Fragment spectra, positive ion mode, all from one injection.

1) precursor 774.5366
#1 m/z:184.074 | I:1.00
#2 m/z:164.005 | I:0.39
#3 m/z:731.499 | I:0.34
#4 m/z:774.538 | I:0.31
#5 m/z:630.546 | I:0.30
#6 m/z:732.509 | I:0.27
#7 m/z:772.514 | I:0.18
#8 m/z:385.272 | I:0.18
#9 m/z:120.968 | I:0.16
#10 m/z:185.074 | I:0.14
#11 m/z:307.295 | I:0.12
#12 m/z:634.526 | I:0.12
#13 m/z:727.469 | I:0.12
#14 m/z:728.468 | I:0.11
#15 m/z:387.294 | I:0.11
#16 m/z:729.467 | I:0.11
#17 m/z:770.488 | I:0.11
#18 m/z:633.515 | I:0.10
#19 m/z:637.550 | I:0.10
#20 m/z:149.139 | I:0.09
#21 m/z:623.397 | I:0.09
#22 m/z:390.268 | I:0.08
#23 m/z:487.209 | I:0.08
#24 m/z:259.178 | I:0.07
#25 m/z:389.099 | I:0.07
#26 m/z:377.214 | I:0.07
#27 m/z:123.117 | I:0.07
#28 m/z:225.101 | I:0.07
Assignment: Tentative composition C45H77NO7P+. This scan alone may not settle the call. (p = 0.74). tR 790 s.
Peak assignments: 120.968 C2H2O4P+; 123.117 C9H15+; 387.294 C28H37N+•; 630.546 C40H72NO4+; 731.499 C43H72O7P+; 732.509 C43H73O7P+•; 774.538 precursor

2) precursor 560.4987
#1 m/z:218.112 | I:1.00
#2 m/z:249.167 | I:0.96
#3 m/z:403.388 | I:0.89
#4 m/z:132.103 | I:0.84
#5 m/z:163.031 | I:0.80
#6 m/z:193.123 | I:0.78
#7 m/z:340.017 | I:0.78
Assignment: Ion formula C34H67NNaO3+; adduct and structure open. Another ion of the same compound would help confirm this. tR 722 s.

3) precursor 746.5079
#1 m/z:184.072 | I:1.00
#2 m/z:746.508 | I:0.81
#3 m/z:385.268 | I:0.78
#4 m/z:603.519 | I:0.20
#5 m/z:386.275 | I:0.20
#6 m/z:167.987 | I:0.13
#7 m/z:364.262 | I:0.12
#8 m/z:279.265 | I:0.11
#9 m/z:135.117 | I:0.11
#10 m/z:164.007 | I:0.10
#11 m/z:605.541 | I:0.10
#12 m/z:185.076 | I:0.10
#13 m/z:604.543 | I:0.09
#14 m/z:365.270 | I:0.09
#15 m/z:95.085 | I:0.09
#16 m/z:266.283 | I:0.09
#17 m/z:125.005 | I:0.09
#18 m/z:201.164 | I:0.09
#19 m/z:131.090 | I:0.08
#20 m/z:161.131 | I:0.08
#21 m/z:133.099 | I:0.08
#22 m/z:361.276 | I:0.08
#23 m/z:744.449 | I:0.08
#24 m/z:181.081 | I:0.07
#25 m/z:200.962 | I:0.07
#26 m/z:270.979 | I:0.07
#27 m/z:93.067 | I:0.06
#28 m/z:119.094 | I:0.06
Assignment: Tentative composition C43H73NO7P+. This scan alone may not settle the call. tR 789 s.

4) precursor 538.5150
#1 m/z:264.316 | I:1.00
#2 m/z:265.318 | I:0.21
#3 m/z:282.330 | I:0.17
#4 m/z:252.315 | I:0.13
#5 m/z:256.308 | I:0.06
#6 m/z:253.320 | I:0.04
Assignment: Ion formula C34H68NO3+; adduct and structure open. This scan alone may not settle the call. Much of the strong signal is not assigned to this ion. tR 722 s.

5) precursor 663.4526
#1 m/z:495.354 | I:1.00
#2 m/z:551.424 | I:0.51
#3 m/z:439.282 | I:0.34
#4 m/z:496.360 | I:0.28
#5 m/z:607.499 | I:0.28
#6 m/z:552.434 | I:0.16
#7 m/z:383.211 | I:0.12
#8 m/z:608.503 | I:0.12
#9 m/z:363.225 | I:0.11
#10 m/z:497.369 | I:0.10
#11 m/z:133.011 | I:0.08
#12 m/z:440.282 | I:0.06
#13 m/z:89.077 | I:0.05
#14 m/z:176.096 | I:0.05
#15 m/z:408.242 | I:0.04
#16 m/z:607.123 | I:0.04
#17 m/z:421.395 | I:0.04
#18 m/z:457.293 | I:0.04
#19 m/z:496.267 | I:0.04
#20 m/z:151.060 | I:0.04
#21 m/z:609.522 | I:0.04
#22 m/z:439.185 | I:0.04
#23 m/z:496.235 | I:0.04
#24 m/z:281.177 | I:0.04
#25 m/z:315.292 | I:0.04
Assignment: Tentative composition C42H64O4P+. This scan alone may not settle the call. Much of the strong signal is not assigned to this ion. tR 723 s.

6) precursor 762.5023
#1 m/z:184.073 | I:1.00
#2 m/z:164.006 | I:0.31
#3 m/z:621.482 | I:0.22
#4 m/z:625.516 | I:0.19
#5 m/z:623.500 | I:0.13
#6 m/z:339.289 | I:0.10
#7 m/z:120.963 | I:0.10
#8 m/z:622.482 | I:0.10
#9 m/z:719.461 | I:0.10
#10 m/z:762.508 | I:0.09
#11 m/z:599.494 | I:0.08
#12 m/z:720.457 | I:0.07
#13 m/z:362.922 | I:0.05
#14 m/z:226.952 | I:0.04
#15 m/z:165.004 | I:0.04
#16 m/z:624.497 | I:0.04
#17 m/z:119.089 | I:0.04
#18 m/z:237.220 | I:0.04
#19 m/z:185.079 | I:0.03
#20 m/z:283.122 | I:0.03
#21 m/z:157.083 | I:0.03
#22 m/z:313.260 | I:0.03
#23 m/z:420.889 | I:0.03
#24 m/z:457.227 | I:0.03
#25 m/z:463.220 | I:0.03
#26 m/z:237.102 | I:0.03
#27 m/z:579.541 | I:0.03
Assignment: Tentative composition C41H74NNaO8P+. (p = 0.64). tR 789 s.
Peak assignments: 339.289 C21H39O3+; 621.482 C39H66NaO4+; 625.516 C39H70NaO4+; 719.461 C39H69NaO8P+; 720.457 C38H68NNaO8P+; 762.508 precursor

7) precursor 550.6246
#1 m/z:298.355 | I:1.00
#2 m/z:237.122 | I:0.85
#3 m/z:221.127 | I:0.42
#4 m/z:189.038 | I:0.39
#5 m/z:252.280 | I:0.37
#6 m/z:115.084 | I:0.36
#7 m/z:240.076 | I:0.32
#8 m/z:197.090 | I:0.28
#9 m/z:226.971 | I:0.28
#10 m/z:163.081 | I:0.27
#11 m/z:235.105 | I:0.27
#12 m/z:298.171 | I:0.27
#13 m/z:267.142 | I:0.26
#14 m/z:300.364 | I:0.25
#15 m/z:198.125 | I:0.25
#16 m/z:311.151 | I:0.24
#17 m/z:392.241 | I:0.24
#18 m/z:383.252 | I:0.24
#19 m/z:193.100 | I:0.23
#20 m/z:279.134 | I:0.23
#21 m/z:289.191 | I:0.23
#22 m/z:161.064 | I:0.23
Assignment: Tentative composition C38H80N+. tR 766 s.

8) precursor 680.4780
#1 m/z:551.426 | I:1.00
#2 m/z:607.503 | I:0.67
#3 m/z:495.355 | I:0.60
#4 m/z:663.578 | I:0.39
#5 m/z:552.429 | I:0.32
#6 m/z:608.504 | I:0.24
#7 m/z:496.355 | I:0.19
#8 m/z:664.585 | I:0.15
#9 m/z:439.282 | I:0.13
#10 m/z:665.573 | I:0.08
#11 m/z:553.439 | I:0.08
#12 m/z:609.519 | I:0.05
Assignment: Tentative composition C42H67NO4P+. This scan alone may not settle the call. tR 722 s.

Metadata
Source: Mus musculus
Mass spectrometer: maXis 4G
Study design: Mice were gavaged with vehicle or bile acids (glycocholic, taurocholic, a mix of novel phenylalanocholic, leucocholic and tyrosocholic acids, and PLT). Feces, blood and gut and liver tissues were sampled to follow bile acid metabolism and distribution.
Material: gallbladder
Treatment: vehicle
Extract: methanol-water (7:3)
Dataset: Bile acids gavage experiment
